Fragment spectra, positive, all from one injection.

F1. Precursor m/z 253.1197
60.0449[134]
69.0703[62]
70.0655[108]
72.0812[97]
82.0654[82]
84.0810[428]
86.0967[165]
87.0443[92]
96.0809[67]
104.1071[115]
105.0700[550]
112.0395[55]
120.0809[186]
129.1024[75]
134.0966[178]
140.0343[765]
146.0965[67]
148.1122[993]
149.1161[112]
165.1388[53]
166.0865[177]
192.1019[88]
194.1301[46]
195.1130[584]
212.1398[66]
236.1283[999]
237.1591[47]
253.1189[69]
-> Likely formula C12H16N2O4 ([M+H]+, ion C12H17N2O4+). This scan alone may not settle the call. Elutes at 0.8 min.
Peaks:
60.0449: C2H6NO+
69.0703: C5H9+
70.0655: C4H8N+
72.0812: C4H10N+
82.0654: C5H8N+
84.0810: C5H10N+
86.0967: C5H12N+
87.0443: C4H7O2+
96.0809: C6H10N+
105.0700: C8H9+
112.0395: C5H6NO2+
134.0966: C9H12N+
140.0343: C6H6NO3+
146.0965: C10H12N+
148.1122: C10H14N+
165.1388: C10H17N2+
166.0865: C9H12NO2+
192.1019: C11H14NO2+
195.1130: C10H15N2O2+
253.1189: C12H17N2O4+ precursor

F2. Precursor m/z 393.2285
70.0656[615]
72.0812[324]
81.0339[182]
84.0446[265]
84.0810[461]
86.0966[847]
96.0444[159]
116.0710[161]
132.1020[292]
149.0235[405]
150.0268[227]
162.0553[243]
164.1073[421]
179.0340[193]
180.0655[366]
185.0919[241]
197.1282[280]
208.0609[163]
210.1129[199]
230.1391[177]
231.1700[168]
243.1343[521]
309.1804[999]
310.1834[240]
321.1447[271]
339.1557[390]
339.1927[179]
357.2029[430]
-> By mass alone: 116.0710 C5H10NO2+, 86.0966 C5H12N+, 84.0810 C5H10N+, 84.0446 C4H6NO+, 72.0812 C4H10N+, 70.0656 C4H8N+. Commonly read as 86.0966 (leucine or isoleucine immonium), 84.0810 (lysine or pipecolate immonium), 84.0446 (glutamate or glutamine fragment), though other structures fit. Elutes at 0.9 min.

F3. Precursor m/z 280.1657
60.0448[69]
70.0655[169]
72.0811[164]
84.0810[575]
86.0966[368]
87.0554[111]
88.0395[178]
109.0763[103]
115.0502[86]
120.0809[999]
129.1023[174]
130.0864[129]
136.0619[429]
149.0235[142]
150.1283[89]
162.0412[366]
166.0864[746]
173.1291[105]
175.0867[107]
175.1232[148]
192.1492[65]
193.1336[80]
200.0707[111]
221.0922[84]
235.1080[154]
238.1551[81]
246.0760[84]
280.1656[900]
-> Neutral losses: C2H7N to 235.1080. By mass alone: 150.1283 C10H16N+, 115.0502 C4H7N2O2+, 109.0763 C6H9N2+, 88.0395 C3H6NO2+, 87.0554 C3H7N2O+, 86.0966 C5H12N+, 84.0810 C5H10N+, 72.0811 C4H10N+, 70.0655 C4H8N+, 60.0448 C2H6NO+. Commonly read as 86.0966 (leucine or isoleucine immonium), 84.0810 (lysine or pipecolate immonium), 70.0655 (proline immonium), though other structures fit. Ranked ion formulas (unconfirmed): C14H22N3O3+ (83% of fragment height). Elutes at 1.0 min.

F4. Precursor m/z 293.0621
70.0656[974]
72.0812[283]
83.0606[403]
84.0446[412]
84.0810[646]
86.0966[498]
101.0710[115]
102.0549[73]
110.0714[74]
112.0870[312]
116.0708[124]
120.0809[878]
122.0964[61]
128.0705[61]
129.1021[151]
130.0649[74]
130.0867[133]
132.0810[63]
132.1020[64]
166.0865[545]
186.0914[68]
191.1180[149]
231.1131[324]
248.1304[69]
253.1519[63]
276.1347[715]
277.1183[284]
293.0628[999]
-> By mass alone: 102.0549 C4H8NO2+, 101.0710 C4H9N2O+, 86.0966 C5H12N+, 84.0810 C5H10N+, 84.0446 C4H6NO+, 83.0606 C4H7N2+, 72.0812 C4H10N+, 70.0656 C4H8N+. Commonly read as 86.0966 (leucine or isoleucine immonium), 84.0810 (lysine or pipecolate immonium), 84.0446 (glutamate or glutamine fragment), though other structures fit. Elutes at 0.9 min.

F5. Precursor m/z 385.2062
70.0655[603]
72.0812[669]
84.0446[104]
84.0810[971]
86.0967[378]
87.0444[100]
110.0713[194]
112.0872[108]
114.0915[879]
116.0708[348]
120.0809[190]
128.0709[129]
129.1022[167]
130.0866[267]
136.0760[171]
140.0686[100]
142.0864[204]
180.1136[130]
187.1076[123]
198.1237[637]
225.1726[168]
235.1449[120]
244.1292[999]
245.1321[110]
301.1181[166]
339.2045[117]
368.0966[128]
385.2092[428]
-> By mass alone: 116.0708 C5H10NO2+, 87.0444 C4H7O2+, 86.0967 C5H12N+, 84.0810 C5H10N+, 84.0446 C4H6NO+, 72.0812 C4H10N+, 70.0655 C4H8N+. Commonly read as 86.0967 (leucine or isoleucine immonium), 84.0810 (lysine or pipecolate immonium), 70.0655 (proline immonium), though other structures fit. Ranked ion formulas (unconfirmed): C17H29N4O6+ (93% of fragment height). Elutes at 0.8 min.

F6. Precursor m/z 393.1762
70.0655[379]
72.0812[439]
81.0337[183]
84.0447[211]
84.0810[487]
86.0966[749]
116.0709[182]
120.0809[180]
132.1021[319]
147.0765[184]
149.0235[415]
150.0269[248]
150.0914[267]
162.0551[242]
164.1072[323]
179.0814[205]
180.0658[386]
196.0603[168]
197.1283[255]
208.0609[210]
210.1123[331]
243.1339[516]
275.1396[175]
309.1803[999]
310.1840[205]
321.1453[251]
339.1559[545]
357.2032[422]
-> By mass alone: 147.0765 C5H11N2O3+, 116.0709 C5H10NO2+, 86.0966 C5H12N+, 84.0810 C5H10N+, 84.0447 C4H6NO+, 72.0812 C4H10N+, 70.0655 C4H8N+. Commonly read as 86.0966 (leucine or isoleucine immonium), 84.0810 (lysine or pipecolate immonium), 84.0447 (glutamate or glutamine fragment), though other structures fit. Ranked ion formulas (unconfirmed): C18H25N4O6+ (95% of fragment height). Elutes at 1.0 min.

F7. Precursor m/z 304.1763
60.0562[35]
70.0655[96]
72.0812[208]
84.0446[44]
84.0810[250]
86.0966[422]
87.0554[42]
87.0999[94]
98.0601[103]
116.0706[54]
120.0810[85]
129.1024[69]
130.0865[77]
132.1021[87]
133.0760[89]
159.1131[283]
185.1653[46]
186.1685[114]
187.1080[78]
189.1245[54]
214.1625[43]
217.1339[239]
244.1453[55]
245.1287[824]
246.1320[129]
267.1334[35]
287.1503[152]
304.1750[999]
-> Likely formula C15H21N5O2 ([M+H]+, ion C15H22N5O2+). Elutes at 0.8 min.
Chance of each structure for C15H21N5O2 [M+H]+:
15% N=C(N)NCCCC1NC(=O)C(Cc2ccccc2)NC1=O
85% none of these
Peaks:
70.0655: C4H8N+
72.0812: C4H10N+
84.0446: C4H6NO+
84.0810: C5H10N+
86.0966: C5H12N+
87.0554: C3H7N2O+
98.0601: C5H8NO+
116.0706: C5H10NO2+
132.1021: C6H14NO2+
133.0760: C8H9N2+
159.1131: C7H15N2O2+
217.1339: C13H17N2O+
244.1453: C14H18N3O+
245.1287: C14H17N2O2+
287.1503: C15H19N4O2+
304.1750: C15H22N5O2+ precursor

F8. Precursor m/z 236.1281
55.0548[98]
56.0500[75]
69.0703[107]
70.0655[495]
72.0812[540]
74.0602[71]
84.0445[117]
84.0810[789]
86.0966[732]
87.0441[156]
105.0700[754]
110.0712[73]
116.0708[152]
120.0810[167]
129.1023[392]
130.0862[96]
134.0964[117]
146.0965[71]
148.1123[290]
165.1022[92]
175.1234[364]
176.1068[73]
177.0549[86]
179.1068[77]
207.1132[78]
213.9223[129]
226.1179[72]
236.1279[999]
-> Likely formula C13H17NO3 ([M+H]+, ion C13H18NO3+). Elutes at 0.9 min.
Peaks:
55.0548: C4H7+
56.0500: C3H6N+
69.0703: C5H9+
70.0655: C4H8N+
72.0812: C4H10N+
74.0602: C3H8NO+
84.0445: C4H6NO+
84.0810: C5H10N+
86.0966: C5H12N+
87.0441: C4H7O2+
105.0700: C8H9+
116.0708: C5H10NO2+
134.0964: C9H12N+
146.0965: C10H12N+
148.1123: C10H14N+
176.1068: C11H14NO+
177.0549: C10H9O3+
179.1068: C11H15O2+
236.1279: C13H18NO3+ precursor

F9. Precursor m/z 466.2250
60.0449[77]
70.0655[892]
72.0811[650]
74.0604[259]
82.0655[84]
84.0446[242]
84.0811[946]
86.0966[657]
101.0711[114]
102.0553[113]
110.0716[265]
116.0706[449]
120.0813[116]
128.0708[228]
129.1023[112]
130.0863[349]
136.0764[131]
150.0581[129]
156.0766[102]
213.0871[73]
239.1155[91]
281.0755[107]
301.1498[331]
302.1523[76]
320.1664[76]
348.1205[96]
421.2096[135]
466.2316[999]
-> By mass alone: 156.0766 C6H10N3O2+, 136.0764 C8H10NO+, 116.0706 C5H10NO2+, 102.0553 C4H8NO2+, 101.0711 C4H9N2O+, 86.0966 C5H12N+, 84.0811 C5H10N+, 84.0446 C4H6NO+, 82.0655 C5H8N+, 74.0604 C3H8NO+, 72.0811 C4H10N+, 70.0655 C4H8N+, 60.0449 C2H6NO+. Commonly read as 86.0966 (leucine or isoleucine immonium), 84.0811 (lysine or pipecolate immonium), 84.0446 (glutamate or glutamine fragment), though other structures fit. Elutes at 0.9 min.

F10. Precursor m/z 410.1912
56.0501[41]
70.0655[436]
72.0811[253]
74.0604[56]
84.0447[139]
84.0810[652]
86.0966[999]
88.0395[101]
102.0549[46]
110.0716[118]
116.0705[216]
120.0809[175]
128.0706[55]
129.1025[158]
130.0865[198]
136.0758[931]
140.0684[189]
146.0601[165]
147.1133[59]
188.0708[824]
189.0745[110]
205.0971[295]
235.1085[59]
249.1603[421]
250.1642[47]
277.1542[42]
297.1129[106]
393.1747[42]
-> Likely formula C19H27N3O7 ([M+H]+, ion C19H28N3O7+). Elutes at 1.0 min.
Chance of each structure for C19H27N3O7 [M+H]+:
25% Leu-Tyr-Asp, CC(C)CC(N)C(=O)NC(Cc1ccc(O)cc1)C(=O)NC(CC(=O)O)C(=O)O
6% Ile-Tyr-Asp, CCC(C)C(N)C(=O)NC(Cc1ccc(O)cc1)C(=O)NC(CC(=O)O)C(=O)O
69% none of these
Peaks:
56.0501: C3H6N+
70.0655: C4H8N+
72.0811: C4H10N+
74.0604: C3H8NO+
84.0447: C4H6NO+
84.0810: C5H10N+
86.0966: C5H12N+
88.0395: C3H6NO2+
102.0549: C4H8NO2+
110.0716: C5H8N3+
116.0705: C5H10NO2+
128.0706: C6H10NO2+
136.0758: C8H10NO+
146.0601: C9H8NO+
147.1133: C6H15N2O2+
188.0708: C11H10NO2+
205.0971: C11H13N2O2+
235.1085: C12H15N2O3+
249.1603: C14H21N2O2+
277.1542: C15H21N2O3+
297.1129: C18H17O4+

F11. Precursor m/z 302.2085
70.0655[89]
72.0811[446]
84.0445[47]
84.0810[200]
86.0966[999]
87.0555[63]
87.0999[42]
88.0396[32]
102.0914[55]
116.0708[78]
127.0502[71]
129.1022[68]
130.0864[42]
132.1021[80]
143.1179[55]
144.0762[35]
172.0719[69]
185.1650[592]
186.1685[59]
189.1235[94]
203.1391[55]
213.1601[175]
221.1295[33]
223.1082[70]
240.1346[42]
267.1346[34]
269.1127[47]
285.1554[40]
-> Likely formula C14H27N3O4 ([M+H]+, ion C14H28N3O4+). This scan alone may not settle the call. Elutes at 0.8 min.
Peaks:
70.0655: C4H8N+
72.0811: C4H10N+
84.0445: C4H6NO+
84.0810: C5H10N+
86.0966: C5H12N+
87.0555: C3H7N2O+
102.0914: C5H12NO+
116.0708: C5H10NO2+
127.0502: C5H7N2O2+
132.1021: C6H14NO2+
143.1179: C7H15N2O+
172.0719: C6H10N3O3+
185.1650: C10H21N2O+
189.1235: C8H17N2O3+
203.1391: C9H19N2O3+
213.1601: C11H21N2O2+
240.1346: C11H18N3O3+

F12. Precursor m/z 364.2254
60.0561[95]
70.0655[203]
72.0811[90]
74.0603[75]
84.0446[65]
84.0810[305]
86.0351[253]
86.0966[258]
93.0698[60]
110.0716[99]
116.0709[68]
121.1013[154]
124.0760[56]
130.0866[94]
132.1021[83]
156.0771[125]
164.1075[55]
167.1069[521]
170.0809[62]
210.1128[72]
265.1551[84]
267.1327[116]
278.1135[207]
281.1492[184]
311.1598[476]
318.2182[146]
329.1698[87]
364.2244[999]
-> By mass alone: 121.1013 C9H13+, 116.0709 C5H10NO2+, 93.0698 C7H9+, 86.0966 C5H12N+, 84.0810 C5H10N+, 84.0446 C4H6NO+, 74.0603 C3H8NO+, 72.0811 C4H10N+, 70.0655 C4H8N+. Commonly read as 86.0966 (leucine or isoleucine immonium), 84.0810 (lysine or pipecolate immonium), 70.0655 (proline immonium), though other structures fit. Elutes at 0.8 min.

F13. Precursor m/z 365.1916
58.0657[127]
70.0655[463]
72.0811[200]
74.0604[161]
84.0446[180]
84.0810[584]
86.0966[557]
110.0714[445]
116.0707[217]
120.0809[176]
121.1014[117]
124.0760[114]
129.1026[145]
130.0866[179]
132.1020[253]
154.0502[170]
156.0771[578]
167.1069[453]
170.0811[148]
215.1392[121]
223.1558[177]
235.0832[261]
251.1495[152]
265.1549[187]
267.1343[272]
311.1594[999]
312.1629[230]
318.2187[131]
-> Likely formula C15H28N2O8 ([M+H]+, ion C15H29N2O8+). This scan alone may not settle the call. Elutes at 0.8 min.
Peaks:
58.0657: C3H8N+
70.0655: C4H8N+
72.0811: C4H10N+
74.0604: C3H8NO+
84.0446: C4H6NO+
84.0810: C5H10N+
86.0966: C5H12N+
116.0707: C5H10NO2+
121.1014: C9H13+
124.0760: C7H10NO+
132.1020: C6H14NO2+
154.0502: C7H8NO3+
167.1069: C10H15O2+
170.0811: C8H12NO3+
215.1392: C10H19N2O3+
223.1558: C13H21NO2+•
235.0832: C12H13NO4+•
251.1495: C11H23O6+
265.1549: C14H21N2O3+
267.1343: C13H19N2O4+
311.1594: C15H23N2O5+

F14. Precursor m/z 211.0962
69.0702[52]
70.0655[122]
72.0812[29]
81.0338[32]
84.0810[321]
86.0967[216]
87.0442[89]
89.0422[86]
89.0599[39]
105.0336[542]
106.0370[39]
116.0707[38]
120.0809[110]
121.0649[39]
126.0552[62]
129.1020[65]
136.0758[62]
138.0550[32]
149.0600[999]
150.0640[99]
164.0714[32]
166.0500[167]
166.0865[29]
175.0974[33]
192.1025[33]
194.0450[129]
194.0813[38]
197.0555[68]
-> By mass alone: 87.0442 C4H7O2+, 70.0655 C4H8N+, 69.0702 C5H9+. Elutes at 1.1 min.

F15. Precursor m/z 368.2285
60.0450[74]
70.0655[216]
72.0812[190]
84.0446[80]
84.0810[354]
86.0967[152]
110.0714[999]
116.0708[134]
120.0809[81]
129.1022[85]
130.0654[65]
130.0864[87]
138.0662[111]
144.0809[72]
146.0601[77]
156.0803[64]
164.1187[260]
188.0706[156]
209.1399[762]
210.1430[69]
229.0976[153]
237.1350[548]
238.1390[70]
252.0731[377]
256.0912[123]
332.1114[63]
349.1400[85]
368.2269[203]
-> Likely formula C17H29N5O4 ([M+H]+, ion C17H30N5O4+). Elutes at 0.9 min.
Chance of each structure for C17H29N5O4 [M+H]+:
17% CCC(C)C(NC(=O)C(NC(=O)C(N)Cc1cnc[nH]1)C(C)C)C(=O)O
6% CC(C)CC(NC(=O)C(NC(=O)C(N)Cc1cnc[nH]1)C(C)C)C(=O)O
77% none of these
Peaks:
60.0450: C2H6NO+
70.0655: C4H8N+
72.0812: C4H10N+
84.0446: C4H6NO+
84.0810: C5H10N+
86.0967: C5H12N+
110.0714: C5H8N3+
116.0708: C5H10NO2+
130.0654: C9H8N+
138.0662: C6H8N3O+
144.0809: C10H10N+
146.0601: C9H8NO+
156.0803: C11H10N+
164.1187: C9H14N3+
188.0706: C11H10NO2+
209.1399: C10H17N4O+
237.1350: C11H17N4O2+
368.2269: C17H30N5O4+ precursor

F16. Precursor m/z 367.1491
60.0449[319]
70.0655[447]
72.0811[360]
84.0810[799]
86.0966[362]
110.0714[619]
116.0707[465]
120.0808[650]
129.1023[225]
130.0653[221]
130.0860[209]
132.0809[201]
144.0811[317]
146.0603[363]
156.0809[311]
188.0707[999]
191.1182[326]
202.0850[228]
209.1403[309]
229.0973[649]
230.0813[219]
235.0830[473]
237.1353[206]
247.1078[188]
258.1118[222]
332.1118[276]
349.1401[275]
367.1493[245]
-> [M+H]+ of C17H22N2O7; a weak lead is 1-beta-D-Glucopyranosyl-L-tryptophan, NC(Cc1cn(C2OC(CO)C(O)C(O)C2O)c2ccccc12)C(=O)O or something close to it. Elutes at 0.9 min.
Chance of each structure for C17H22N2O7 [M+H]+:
20% 1-beta-D-Glucopyranosyl-L-tryptophan, NC(Cc1cn(C2OC(CO)C(O)C(O)C2O)c2ccccc12)C(=O)O
7% Tryptophan 2-C-mannoside, NC(Cc1c(C2OC(CO)C(O)C(O)C2O)[nH]c2ccccc12)C(=O)O
73% none of these
Peaks:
60.0449: C2H6NO+
70.0655: C4H8N+
72.0811: C4H10N+
84.0810: C5H10N+
86.0966: C5H12N+
116.0707: C5H10NO2+
130.0653: C9H8N+
132.0809: C9H10N+
144.0811: C10H10N+
146.0603: C9H8NO+
156.0809: C11H10N+
188.0707: C11H10NO2+
191.1182: C11H15N2O+
209.1403: C12H19NO2+•
229.0973: C13H13N2O2+
230.0813: C13H12NO3+
235.0830: C9H15O7+
237.1353: C13H19NO3+•
247.1078: C13H15N2O3+
258.1118: C15H16NO3+
332.1118: C17H18NO6+
349.1401: C17H21N2O6+
367.1493: C17H23N2O7+ precursor

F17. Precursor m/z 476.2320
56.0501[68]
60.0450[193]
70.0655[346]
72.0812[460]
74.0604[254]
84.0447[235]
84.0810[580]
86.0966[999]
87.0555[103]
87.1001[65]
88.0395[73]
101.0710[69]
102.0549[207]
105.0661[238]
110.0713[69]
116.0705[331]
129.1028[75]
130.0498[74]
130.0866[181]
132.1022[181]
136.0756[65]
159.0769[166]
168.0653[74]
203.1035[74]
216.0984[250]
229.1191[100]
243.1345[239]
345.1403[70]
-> Ion formula probably C18H38NO13+. This ion alone may not settle the call. Elutes at 1.1 min.
Peaks:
56.0501: C3H6N+
60.0450: C2H6NO+
70.0655: C4H8N+
72.0812: C4H10N+
74.0604: C3H8NO+
84.0447: C4H6NO+
84.0810: C5H10N+
86.0966: C5H12N+
88.0395: C3H6NO2+
102.0549: C4H8NO2+
116.0705: C5H10NO2+
130.0498: C5H8NO3+
132.1022: C6H14NO2+
136.0756: C8H10NO+
168.0653: C8H10NO3+
345.1403: C12H25O11+

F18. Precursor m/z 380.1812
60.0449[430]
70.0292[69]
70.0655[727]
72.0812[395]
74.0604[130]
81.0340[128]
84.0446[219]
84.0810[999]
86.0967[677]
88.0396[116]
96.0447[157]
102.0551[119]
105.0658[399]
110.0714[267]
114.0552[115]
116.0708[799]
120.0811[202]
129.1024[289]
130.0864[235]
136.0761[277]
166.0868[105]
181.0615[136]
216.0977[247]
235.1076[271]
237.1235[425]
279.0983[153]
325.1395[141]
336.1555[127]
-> [M+H]+ of C18H25N3O6; a weak lead is Thr-Tyr-Pro, CC(O)C(N)C(=O)NC(Cc1ccc(O)cc1)C(=O)N1CCCC1C(=O)O or something close to it. Elutes at 1.1 min.
Chance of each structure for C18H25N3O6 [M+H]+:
18% Thr-Tyr-Pro, CC(O)C(N)C(=O)NC(Cc1ccc(O)cc1)C(=O)N1CCCC1C(=O)O
7% Tyr-Thr-Pro, CC(O)C(NC(=O)C(N)Cc1ccc(O)cc1)C(=O)N1CCCC1C(=O)O
75% none of these
Peaks:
60.0449: C2H6NO+
70.0292: C3H4NO+
70.0655: C4H8N+
72.0812: C4H10N+
74.0604: C3H8NO+
81.0340: C5H5O+
84.0446: C4H6NO+
84.0810: C5H10N+
86.0967: C5H12N+
88.0396: C3H6NO2+
96.0447: C5H6NO+
102.0551: C4H8NO2+
105.0658: C3H9N2O2+
110.0714: C5H8N3+
114.0552: C5H8NO2+
116.0708: C5H10NO2+
136.0761: C8H10NO+
166.0868: C9H12NO2+
181.0615: C8H9N2O3+
216.0977: C8H14N3O4+
235.1076: C12H15N2O3+
237.1235: C12H17N2O3+
279.0983: C13H15N2O5+
325.1395: C15H21N2O6+
336.1555: C16H22N3O5+

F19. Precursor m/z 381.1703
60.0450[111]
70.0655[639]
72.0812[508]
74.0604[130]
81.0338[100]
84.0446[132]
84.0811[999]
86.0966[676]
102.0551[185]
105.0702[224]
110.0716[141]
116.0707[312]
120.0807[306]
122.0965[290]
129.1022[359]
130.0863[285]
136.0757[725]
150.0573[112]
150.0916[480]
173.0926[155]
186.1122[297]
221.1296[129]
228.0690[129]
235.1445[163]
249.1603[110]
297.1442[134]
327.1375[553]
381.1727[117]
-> Neutral losses: 3 H2O to 327.1375. By mass alone: 122.0965 C8H12N+, 116.0707 C5H10NO2+, 105.0702 C8H9+, 102.0551 C4H8NO2+, 86.0966 C5H12N+, 84.0811 C5H10N+, 84.0446 C4H6NO+, 74.0604 C3H8NO+, 72.0812 C4H10N+, 70.0655 C4H8N+, 60.0450 C2H6NO+. Commonly read as 86.0966 (leucine or isoleucine immonium), 84.0811 (lysine or pipecolate immonium), 70.0655 (proline immonium), though other structures fit. Elutes at 0.7 min.

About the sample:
Organism: Mus musculus
Instrument: Q Exactive
Preparation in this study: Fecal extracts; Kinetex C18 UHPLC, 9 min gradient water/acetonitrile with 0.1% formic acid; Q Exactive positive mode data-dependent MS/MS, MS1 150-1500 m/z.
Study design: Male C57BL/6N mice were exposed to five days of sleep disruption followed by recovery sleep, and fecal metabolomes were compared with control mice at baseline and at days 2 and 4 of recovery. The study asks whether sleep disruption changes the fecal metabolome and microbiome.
Method: C18 UHPLC, Q Exactive, positive mode
Strain: C57BL/6N
Material: feces
Dataset: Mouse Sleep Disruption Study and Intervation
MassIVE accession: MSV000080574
